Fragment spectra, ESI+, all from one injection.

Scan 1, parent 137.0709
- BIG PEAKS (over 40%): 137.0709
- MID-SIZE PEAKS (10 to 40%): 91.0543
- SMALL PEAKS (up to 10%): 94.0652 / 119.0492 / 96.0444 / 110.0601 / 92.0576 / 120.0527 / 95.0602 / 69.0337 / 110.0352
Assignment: The ion is C7H9N2O+. RT = 15 s

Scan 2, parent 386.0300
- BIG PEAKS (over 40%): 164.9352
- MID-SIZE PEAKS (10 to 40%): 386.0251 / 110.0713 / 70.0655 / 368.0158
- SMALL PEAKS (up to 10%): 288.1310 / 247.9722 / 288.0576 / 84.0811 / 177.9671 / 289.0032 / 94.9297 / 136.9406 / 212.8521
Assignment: Tentative formulas, best first: C15H14Cl2N3O5+ (score 0.17, explains 55%). Low-mass fragments fit 110.0713 C5H8N3+, 84.0811 C5H10N+, 70.0655 C4H8N+. RT = 18 s

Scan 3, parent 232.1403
- BIG PEAKS (over 40%): 100.0757 [C5H10NO+] / 232.1407 [C8H18N5O3+ (precursor)] / 70.0654 [C4H8N+] / 101.0790
- MID-SIZE PEAKS (10 to 40%): 116.0706 [C5H10NO2+] / 72.0811 [C4H10N+] / 173.0922 [C7H13N2O3+] / 215.1145 [C8H15N4O3+] / 60.0561 / 84.0810 [C5H10N+] / 186.1124 / 100.0508 [C3H6N3O+] / 158.0924 [C6H12N3O2+] / 112.0393 [C5H6NO2+]
Assignment: Ion formula probably C8H18N5O3+. RT = 19 s

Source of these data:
Organism or sample type: Homo sapiens
Mass spectrometer: Q Exactive
Sample metadata: material: saliva; extract: 80% methanol; time: waking
Title: SEED - Saliva Dataset
Tags: saliva, human, SEED
